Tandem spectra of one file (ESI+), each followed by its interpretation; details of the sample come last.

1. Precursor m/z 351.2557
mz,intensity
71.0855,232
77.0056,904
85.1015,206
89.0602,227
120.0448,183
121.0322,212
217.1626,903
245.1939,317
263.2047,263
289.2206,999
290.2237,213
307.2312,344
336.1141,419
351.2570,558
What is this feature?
Formula candidates: C18H39O4S+ (73% of fragment height). The first would be C18H38O4S as [M+H]+. If C18H39O4S+: assigned ions: 307.2312 C16H35O3S+, 289.2206 C16H33O2S+, 263.2047 C14H31O2S+, 245.1939 C14H29OS+, 217.1626 C12H25OS+, 121.0322 C4H9O2S+, 85.1015 C6H13+, 77.0056 C2H5OS+, 71.0855 C5H11+. RT = 1297 s

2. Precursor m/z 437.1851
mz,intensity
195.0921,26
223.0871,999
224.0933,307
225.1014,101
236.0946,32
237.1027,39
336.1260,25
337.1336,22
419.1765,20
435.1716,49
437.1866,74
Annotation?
Formula candidates: C20H29N4O5S+ (100% of fragment height). RT = 1298 s

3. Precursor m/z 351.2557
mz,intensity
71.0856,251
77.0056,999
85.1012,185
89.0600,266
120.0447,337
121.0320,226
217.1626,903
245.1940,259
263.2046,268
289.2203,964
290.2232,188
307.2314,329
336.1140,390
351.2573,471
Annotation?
Formula candidates: C18H39O4S+ (75% of fragment height). Small ions: 89.0600 C4H9O2+, 85.1012 C6H13+, 71.0856 C5H11+. Commonly read as 89.0600 (polyethylene glycol unit), though other structures fit. RT = 1299 s

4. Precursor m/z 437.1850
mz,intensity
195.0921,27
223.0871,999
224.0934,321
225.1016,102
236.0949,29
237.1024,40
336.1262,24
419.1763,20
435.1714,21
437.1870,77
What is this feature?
Formula candidates: C28H25N2O3+ (97% of fragment height); C20H29N4O5S+ (100% of fragment height). The first would be C28H24N2O3 as [M+H]+. If C28H25N2O3+: fragment formulas: 237.1024 C15H13N2O+, 225.1016 C14H13N2O+, 223.0871 C14H11N2O+. RT = 1299 s

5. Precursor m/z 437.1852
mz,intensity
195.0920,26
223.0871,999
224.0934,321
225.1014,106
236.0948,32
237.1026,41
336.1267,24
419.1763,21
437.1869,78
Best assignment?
Formula candidates: C28H25N2O3+ (91% of fragment height); C20H29N4O5S+ (97% of fragment height). The first would be C28H24N2O3 as [M+H]+. If C28H25N2O3+: peaks explained: 237.1026 C15H13N2O+, 225.1014 C14H13N2O+, 223.0871 C14H11N2O+. RT = 1301 s

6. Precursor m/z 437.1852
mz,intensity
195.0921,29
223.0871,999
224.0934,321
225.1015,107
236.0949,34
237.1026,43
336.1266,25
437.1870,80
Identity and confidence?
Formula candidates: C28H25N2O3+ (97% of fragment height); C20H29N4O5S+ (100% of fragment height). The first would be C28H24N2O3 as [M+H]+. If C28H25N2O3+: fragments: 237.1026 C15H13N2O+, 225.1015 C14H13N2O+, 223.0871 C14H11N2O+. RT = 1302 s

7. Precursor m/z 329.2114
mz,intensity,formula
83.0103,74,C2H4NaO2+
111.0420,51,C4H8NaO2+
160.0170,239,
161.0246,999,
162.0276,57,
163.0204,45,
310.3117,65,
311.3147,23,
329.2129,741,C16H34NaO3S+ (precursor)
What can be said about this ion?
[M+Na]+ of C16H34O3S; a weak lead is 2-(2-dodecylsulfinylethoxy)ethanol, CCCCCCCCCCCCS(=O)CCOCCO or something close to it. Confidence 0.63. RT = 1308 s.
Chance of each structure for C16H34O3S [M+Na]+: 2-(2-dodecylsulfinylethoxy)ethanol, CCCCCCCCCCCCS(=O)CCOCCO (0.63) | none of these (0.37)

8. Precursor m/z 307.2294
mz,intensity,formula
62.9899,62,CH3OS+
69.0699,56,C5H9+
71.0856,221,C5H11+
77.0056,999,C2H5OS+
85.1013,161,C6H13+
198.0792,61,
217.1627,365,C12H25OS+ loss of C4H10O2
218.1662,53,
222.0794,54,
235.1734,58,C12H27O2S+ loss of C4H8O
245.1941,96,C14H29OS+ loss of C2H6O2
248.0950,57,
263.2050,56,C14H31O2S+ loss of C2H4O
307.2310,548,C16H35O3S+ (precursor)
Best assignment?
[M+H]+ of C16H34O3S; a weak lead is 2-(2-dodecylsulfinylethoxy)ethanol, CCCCCCCCCCCCS(=O)CCOCCO or something close to it. Confidence 0.52. RT = 1309 s.
Chance of each structure for C16H34O3S [M+H]+: 2-(2-dodecylsulfinylethoxy)ethanol, CCCCCCCCCCCCS(=O)CCOCCO (0.46) | none of these (0.54)

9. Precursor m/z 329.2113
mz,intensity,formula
83.0105,55,C2H4NaO2+
111.0419,54,C4H8NaO2+
160.0169,252,
161.0246,999,
162.0276,55,
163.0207,46,
310.3115,41,
329.2129,659,C16H34NaO3S+ (precursor)
Which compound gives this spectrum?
[M+Na]+ of C16H34O3S; a weak lead is 2-(2-dodecylsulfinylethoxy)ethanol, CCCCCCCCCCCCS(=O)CCOCCO or something close to it. Confidence 0.63. RT = 1309 s.
Chance of each structure for C16H34O3S [M+Na]+: 2-(2-dodecylsulfinylethoxy)ethanol, CCCCCCCCCCCCS(=O)CCOCCO (0.63) | none of these (0.37)

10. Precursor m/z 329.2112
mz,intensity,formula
83.0104,58,C2H4NaO2+
111.0420,50,C4H8NaO2+
160.0169,250,
161.0246,999,
162.0278,59,
163.0210,53,
310.3114,25,
329.2128,669,C16H34NaO3S+ (precursor)
Best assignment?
[M+Na]+ of C16H34O3S; a weak lead is 2-(2-dodecylsulfinylethoxy)ethanol, CCCCCCCCCCCCS(=O)CCOCCO or something close to it. Confidence 0.63. RT = 1311 s.
Chance of each structure for C16H34O3S [M+Na]+: 2-(2-dodecylsulfinylethoxy)ethanol, CCCCCCCCCCCCS(=O)CCOCCO (0.63) | none of these (0.37)

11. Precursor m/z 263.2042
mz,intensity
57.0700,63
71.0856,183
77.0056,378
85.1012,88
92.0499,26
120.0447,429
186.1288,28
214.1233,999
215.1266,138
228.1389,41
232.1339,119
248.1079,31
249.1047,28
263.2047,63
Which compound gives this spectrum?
Small ions: 85.1012 C6H13+, 71.0856 C5H11+, 57.0700 C4H9+. RT = 1320 s

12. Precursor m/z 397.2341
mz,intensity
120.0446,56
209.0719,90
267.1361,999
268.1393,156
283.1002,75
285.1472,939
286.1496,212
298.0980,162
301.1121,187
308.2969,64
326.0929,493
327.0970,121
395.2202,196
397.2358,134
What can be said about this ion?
Likely calcium adduct ion: CaC16H39NO7+. Confidence 0.57. RT = 1321 s

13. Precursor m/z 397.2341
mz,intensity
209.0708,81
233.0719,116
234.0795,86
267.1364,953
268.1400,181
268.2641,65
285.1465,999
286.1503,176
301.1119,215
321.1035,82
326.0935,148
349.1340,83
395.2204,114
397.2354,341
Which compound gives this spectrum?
Likely calcium adduct ion: CaC16H39NO7+. Confidence 0.57. RT = 1324 s

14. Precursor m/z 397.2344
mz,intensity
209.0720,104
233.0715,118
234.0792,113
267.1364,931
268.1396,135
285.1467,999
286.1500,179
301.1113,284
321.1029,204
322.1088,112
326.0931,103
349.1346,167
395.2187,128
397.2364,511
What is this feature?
Likely calcium adduct ion: CaC16H39NO7+. Confidence 0.57. RT = 1326 s

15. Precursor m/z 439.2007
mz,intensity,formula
195.0922,29,
223.0871,999,C14H11N2O+
224.0936,384,C14H12N2O+•
225.1020,202,C14H13N2O+
226.1058,31,
236.0948,46,
237.1024,38,
337.1344,71,C23H17N2O+ loss of C5H10O2
338.1392,24,
420.2355,74,
421.1919,61,C28H25N2O2+ loss of H2O
421.2382,25,
422.1953,21,
439.2026,157,C28H27N2O3+ (precursor)
What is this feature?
Tentative composition C28H27N2O3+. Confidence 0.68. RT = 1329 s

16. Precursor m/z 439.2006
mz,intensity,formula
195.0921,28,
223.0870,999,C14H11N2O+
224.0936,398,C14H12N2O+•
225.1020,203,C14H13N2O+
226.1057,29,
236.0950,49,
237.1022,38,
337.1342,68,C23H17N2O+ loss of C5H10O2
338.1392,24,
421.1921,58,C28H25N2O2+ loss of H2O
439.2025,151,C28H27N2O3+ (precursor)
Annotation?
Tentative composition C28H27N2O3+. Confidence 0.68. RT = 1330 s

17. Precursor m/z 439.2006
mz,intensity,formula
195.0920,31,
223.0870,999,C14H11N2O+
224.0935,413,C14H12N2O+•
225.1019,217,C14H13N2O+
226.1056,31,
236.0949,51,
237.1022,41,C15H13N2O+
337.1341,67,C23H17N2O+ loss of C5H10O2
338.1391,26,
421.1918,59,C28H25N2O2+ loss of H2O
439.2024,147,C28H27N2O3+ (precursor)
Best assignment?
Tentative composition C28H27N2O3+. Confidence 0.68. RT = 1332 s

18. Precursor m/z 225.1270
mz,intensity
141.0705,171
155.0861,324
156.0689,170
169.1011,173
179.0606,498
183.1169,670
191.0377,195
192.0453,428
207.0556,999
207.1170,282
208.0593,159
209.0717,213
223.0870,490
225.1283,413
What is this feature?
Tentative composition C16H17O+. Much of the strong signal is not assigned to this ion. RT = 1332 s

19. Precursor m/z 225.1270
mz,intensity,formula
141.0704,246,C11H9+ loss of C5H8O
155.0858,586,C12H11+ loss of C4H6O
169.1013,217,C13H13+ loss of C3H4O
178.0781,174,C14H10+•
179.0611,424,
179.0860,168,C14H11+ loss of C2H6O
183.1173,999,C14H15+ loss of C2H2O
184.1207,143,
192.0451,176,
207.0558,797,
207.1173,391,C16H15+ loss of H2O
209.0715,209,
223.0872,380,
225.1280,643,
Which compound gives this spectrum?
Tentative composition C16H17O+. Confidence 0.65. RT = 1336 s

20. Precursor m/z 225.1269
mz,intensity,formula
141.0708,225,C11H9+ loss of C5H8O
155.0857,458,C12H11+ loss of C4H6O
169.1016,241,C13H13+ loss of C3H4O
178.0785,159,C14H10+•
179.0612,585,
179.0857,153,C14H11+ loss of C2H6O
183.1176,999,C14H15+ loss of C2H2O
184.1217,168,
195.0924,165,
207.0558,911,
207.1173,424,C16H15+ loss of H2O
209.0715,199,
223.0870,409,
225.1283,564,C16H17O+ (precursor)
Identity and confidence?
Tentative composition C16H17O+. Confidence 0.65. RT = 1337 s

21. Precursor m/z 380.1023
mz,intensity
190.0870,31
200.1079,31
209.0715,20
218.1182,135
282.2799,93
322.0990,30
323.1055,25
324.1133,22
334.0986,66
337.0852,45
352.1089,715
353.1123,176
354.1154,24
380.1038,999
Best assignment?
Neutral losses: CO to 352.1089. RT = 1339 s

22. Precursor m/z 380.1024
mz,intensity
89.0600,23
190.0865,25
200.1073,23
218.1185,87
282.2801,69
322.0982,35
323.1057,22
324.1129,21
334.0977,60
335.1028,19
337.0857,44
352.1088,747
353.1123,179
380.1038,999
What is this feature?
Neutral losses: CO to 352.1088. RT = 1341 s

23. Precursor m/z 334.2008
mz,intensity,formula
67.0544,50,C5H7+
81.0700,76,C6H9+
89.0597,34,
95.0858,133,C7H11+
119.0861,44,C9H11+
120.0447,999,C7H6NO+
121.0481,82,
138.0551,155,C7H8NO2+ loss of C12H20O2
146.0239,51,
161.1329,39,
207.0557,83,
225.0667,43,
298.1807,37,
315.1497,46,
What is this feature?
Likely formula C19H27NO4 ([M+H]+, ion C19H28NO4+). Confidence 0.90. RT = 1342 s

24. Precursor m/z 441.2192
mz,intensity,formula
195.0923,30,
223.0872,999,C14H11N2O+
224.0930,318,
225.1017,141,C14H13N2O+
236.0950,85,
237.1019,45,C15H13N2O+
337.1346,38,
395.2129,45,C27H27N2O+ loss of CH2O2
421.1919,32,
423.2078,461,C28H27N2O2+ loss of H2O
424.2112,147,
425.2141,24,
439.2027,76,
441.2181,267,C28H29N2O3+ (precursor)
What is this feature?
Likely formula C28H28N2O3 ([M+H]+, ion C28H29N2O3+). Confidence 0.77. RT = 1343 s

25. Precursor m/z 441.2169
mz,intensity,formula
105.0702,33,
195.0921,27,
223.0872,999,C14H11N2O+
224.0923,237,
225.1018,90,C14H13N2O+
236.0950,108,C15H12N2O+•
237.1019,53,C15H13N2O+
249.1029,34,
395.2126,78,C27H27N2O+ loss of CH2O2
423.2076,797,C28H27N2O2+ loss of H2O
424.2109,267,
425.2143,45,
439.2025,36,
441.2182,457,C28H29N2O3+ (precursor)
What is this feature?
Likely formula C28H28N2O3 ([M+H]+, ion C28H29N2O3+). Confidence 0.77. RT = 1344 s

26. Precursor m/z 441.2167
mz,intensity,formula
105.0702,38,
195.0922,26,
223.0871,999,C14H11N2O+
224.0918,194,
225.1019,62,C14H13N2O+
236.0950,127,C15H12N2O+•
237.1016,55,C15H13N2O+
249.1029,38,
395.2127,85,C27H27N2O+ loss of CH2O2
396.2161,26,
423.2076,836,C28H27N2O2+ loss of H2O
424.2110,284,
425.2138,48,
441.2181,490,C28H29N2O3+ (precursor)
Identity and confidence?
Likely formula C28H28N2O3 ([M+H]+, ion C28H29N2O3+). Confidence 0.77. RT = 1346 s

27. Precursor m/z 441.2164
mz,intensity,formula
105.0700,41,C8H9+
195.0921,25,
223.0870,999,C14H11N2O+
224.0913,179,
225.1018,55,C14H13N2O+
236.0949,128,C15H12N2O+•
237.1016,53,C15H13N2O+
249.1028,44,C16H13N2O+ loss of C12H16O2
395.2126,87,C27H27N2O+ loss of CH2O2
396.2160,27,
423.2074,818,C28H27N2O2+ loss of H2O
424.2107,274,
425.2136,44,
441.2179,475,C28H29N2O3+ (precursor)
Which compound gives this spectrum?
Likely formula C28H28N2O3 ([M+H]+, ion C28H29N2O3+). Confidence 0.77. RT = 1349 s

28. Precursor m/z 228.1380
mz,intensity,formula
81.0703,153,C6H9+ loss of C9H9NO
95.0853,122,C7H11+ loss of C8H7NO
104.0494,161,C7H6N+ loss of C8H12O
112.1123,107,C7H14N+ loss of C8H4O
156.0695,116,
171.1038,82,C12H13N+•
184.1002,94,
186.0917,157,C12H12NO+ loss of C3H6
191.0369,94,
192.0450,123,
200.1438,120,C14H18N+ loss of CO
208.0594,82,
209.0717,257,
228.1385,999,C15H18NO+ (precursor)
Annotation?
Ion formula C15H18NO+; adduct and structure open. This ion alone may not settle the call. Confidence 0.94. RT = 1354 s

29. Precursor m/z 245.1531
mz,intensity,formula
69.0699,109,C5H9+ loss of C11H12O2
83.0857,141,C6H11+ loss of C10H10O2
91.0544,161,C7H7+ loss of C9H14O2
117.0702,600,C9H9+ loss of C7H12O2
129.0702,422,C10H9+ loss of C6H12O2
131.0859,914,C10H11+ loss of C6H10O2
143.0859,642,C11H11+ loss of C5H10O2
145.1015,481,C11H13+ loss of C5H8O2
181.1014,111,C14H13+ loss of C2H8O2
183.1174,114,C14H15+ loss of C2H6O2
209.1331,199,C16H17+ loss of 2 H2O
226.1232,142,
228.1388,999,
229.1425,152,
Annotation?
Ion formula C16H21O2+; adduct and structure open. Confidence 1.00. RT = 1357 s

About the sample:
Organism: Pseudomonas aurantiaca
MS platform: maXis
Preparation in this study: Cultures grown in DMBgly, KsB, MM9 or R4 media; extracts analysed by LC-MS/MS on a maXis qTOF.
Run details: strain: PB-St2
Project: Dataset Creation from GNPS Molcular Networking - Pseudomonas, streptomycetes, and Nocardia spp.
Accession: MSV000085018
